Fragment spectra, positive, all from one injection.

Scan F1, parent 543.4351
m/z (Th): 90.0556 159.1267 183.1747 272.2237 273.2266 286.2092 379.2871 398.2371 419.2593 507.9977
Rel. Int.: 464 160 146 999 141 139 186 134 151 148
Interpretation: The ion is C30H59N2O6+. A better scan would help confirm this. Observed at 357 s.

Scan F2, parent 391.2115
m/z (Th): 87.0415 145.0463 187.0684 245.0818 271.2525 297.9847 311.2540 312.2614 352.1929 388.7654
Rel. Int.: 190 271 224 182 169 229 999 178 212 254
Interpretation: Mass differences fit SO3 to 311.2540. Best ion formula, uncertain: C17H36NaO6S+. A better scan would help confirm this. Observed at 364 s.

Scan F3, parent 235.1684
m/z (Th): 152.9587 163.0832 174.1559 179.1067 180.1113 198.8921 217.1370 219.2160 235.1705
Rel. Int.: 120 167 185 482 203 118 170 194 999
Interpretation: Mass differences fit C4H8 to 179.1067. Best ion formula, uncertain: C15H23O2+. A better scan would help confirm this. Observed at 365 s.

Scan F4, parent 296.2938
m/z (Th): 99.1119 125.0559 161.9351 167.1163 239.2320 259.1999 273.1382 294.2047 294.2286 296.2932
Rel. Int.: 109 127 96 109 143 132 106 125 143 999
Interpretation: Best ion formula, uncertain: C19H38NO+. A better scan would help confirm this. Observed at 358 s.

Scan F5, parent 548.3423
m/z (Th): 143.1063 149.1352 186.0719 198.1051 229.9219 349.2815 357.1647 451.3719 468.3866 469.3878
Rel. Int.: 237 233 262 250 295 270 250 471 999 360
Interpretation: Mass differences fit SO3 to 468.3866. Best ion formula, uncertain: C24H54NO10S+. A better scan would help confirm this. Observed at 364 s.

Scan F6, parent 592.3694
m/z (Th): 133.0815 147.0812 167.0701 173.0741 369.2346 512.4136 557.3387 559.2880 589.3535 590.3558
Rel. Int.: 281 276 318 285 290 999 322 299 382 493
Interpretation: Mass differences fit SO3 to 512.4136. Best ion formula, uncertain: C26H58NO11S+. A better scan would help confirm this. Observed at 365 s.

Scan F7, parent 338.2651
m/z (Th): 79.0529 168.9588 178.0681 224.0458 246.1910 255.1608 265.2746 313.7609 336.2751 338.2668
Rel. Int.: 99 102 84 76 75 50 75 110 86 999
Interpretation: Best ion formula, uncertain: C18H37NNaO3+. Another ion of the same compound would help confirm this. Observed at 366 s.

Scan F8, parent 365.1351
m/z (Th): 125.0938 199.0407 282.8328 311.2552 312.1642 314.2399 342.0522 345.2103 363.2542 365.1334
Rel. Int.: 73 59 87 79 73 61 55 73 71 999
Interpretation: The ion is C20H22NaO5+. Another ion of the same compound would help confirm this. Observed at 366 s.

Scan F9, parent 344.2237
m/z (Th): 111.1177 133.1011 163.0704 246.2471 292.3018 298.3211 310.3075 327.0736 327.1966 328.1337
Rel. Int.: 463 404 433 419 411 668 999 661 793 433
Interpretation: Mass differences fit NH3 to 327.1966, H3PO4 to 246.2471. By mass alone: 133.1011 C10H13+, 111.1177 C8H15+. Observed at 361 s.

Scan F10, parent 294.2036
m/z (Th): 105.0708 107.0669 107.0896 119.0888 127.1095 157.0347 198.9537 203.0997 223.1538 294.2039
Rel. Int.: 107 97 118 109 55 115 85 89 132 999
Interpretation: The ion is C15H29NNaO3+. Another ion of the same compound would help confirm this. Observed at 356 s.

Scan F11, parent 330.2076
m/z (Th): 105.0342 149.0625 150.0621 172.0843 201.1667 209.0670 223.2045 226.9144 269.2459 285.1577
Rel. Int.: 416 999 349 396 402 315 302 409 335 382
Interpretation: Mass differences fit C5H7NO3 to 201.1667. Best ion formula, uncertain: C20H28NO3+. This spectrum alone may not be enough to confirm it. Some main peaks are unassigned, so the spectrum may be mixed. Observed at 364 s.

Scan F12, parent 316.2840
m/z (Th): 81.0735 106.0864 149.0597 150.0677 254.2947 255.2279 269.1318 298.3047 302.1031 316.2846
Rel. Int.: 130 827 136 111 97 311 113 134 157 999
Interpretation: The ion is C18H38NO3+. A better scan would help confirm this. Observed at 368 s.

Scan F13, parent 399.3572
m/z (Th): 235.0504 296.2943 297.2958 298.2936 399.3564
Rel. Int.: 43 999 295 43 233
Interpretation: Best ion formula, uncertain: C23H47N2O3+. Observed at 360 s.
Possible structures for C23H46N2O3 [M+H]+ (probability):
- 0.49 pendecamaine, CCCCCCCCCCCCCCCC(=O)NCCC[N+](C)(C)CC(=O)[O-]
- 0.51 something else

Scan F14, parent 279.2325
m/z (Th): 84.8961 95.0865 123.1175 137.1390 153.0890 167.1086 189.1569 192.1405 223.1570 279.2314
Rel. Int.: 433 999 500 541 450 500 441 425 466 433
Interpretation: Likely formula C18H30O2 ([M+H]+, ion C18H31O2+). Some main peaks are unassigned, so the spectrum may be mixed. Observed at 367 s.

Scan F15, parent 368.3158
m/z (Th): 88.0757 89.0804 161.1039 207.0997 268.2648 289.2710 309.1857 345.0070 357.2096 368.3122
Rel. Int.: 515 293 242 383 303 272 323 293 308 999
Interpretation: Best ion formula, uncertain: C20H43NNaO3+. Another ion of the same compound would help confirm this. Some main peaks are unassigned, so the spectrum may be mixed. Observed at 362 s.

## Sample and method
Organism: Homo sapiens
MS platform: maXis
Study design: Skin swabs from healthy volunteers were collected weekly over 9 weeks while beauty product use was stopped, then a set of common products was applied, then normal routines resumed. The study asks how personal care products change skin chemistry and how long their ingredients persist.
Run details: method: C18 positive ESI, maXis Q-TOF; treatment: common beauty products applied; clinical group: healthy; time: week 5.5; material: skin swab, Face
Project: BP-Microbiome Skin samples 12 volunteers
